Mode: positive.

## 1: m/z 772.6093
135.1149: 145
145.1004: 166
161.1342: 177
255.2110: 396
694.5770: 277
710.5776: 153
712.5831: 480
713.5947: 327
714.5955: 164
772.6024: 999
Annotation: Losses from the precursor: C2H4O2 to 712.5831. By mass alone: 145.1004 C11H13+. No confident formula. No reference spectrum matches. It comes off at 11.9 min.

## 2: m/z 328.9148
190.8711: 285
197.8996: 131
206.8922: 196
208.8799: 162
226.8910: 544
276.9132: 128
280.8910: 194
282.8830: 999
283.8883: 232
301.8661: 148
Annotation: Likely inorganic or metal-containing ion. It comes off at 12.9 min.

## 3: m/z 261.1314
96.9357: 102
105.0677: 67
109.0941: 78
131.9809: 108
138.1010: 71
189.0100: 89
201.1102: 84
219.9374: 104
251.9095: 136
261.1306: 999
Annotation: Losses from the precursor: C2H4O2 to 201.1102. By mass alone: 138.1010 C7H12N3+. No confident formula. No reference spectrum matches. It comes off at 10.2 min.

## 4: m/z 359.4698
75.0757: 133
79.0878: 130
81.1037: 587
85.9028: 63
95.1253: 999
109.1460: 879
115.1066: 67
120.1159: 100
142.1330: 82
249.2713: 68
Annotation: By mass alone: 142.1330 C7H16N3+. No confident formula. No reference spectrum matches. It comes off at 6.9 min.

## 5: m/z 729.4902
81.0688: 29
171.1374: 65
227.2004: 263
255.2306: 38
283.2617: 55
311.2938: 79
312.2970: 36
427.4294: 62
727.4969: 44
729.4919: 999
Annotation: By mass alone: 171.1374 C10H19O2+, 81.0688 C6H9+. No confident formula. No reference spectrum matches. It comes off at 8.3 min.

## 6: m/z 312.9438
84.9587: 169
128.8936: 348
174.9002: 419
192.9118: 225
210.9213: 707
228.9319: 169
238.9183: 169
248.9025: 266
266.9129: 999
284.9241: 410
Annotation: Likely inorganic or metal-containing ion. It comes off at 10.2 min.

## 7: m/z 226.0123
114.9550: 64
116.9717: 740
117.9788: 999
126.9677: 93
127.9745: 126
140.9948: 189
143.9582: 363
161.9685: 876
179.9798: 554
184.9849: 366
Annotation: Likely inorganic or metal-containing ion. It comes off at 10.2 min.

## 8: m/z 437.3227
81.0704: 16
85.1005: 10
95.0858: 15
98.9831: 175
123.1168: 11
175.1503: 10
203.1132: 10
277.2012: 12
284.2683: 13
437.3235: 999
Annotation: By mass alone: 123.1168 C9H15+, 95.0858 C7H11+, 85.1005 C6H13+. No confident formula. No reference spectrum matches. It comes off at 6.8 min.

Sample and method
Sample origin: Homo sapiens
Acquired on: maXis
Preparation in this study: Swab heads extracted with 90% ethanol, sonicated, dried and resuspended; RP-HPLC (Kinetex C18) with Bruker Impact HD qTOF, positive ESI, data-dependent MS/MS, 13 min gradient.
Method: RP C18 LC-MS/MS positive, maXis qTOF
Extract: 90% ethanol
Material: feces (swab extract)
Title: AMG 500 antibiotics 09222016
Tags: Fecal, American Gut, antibiotic
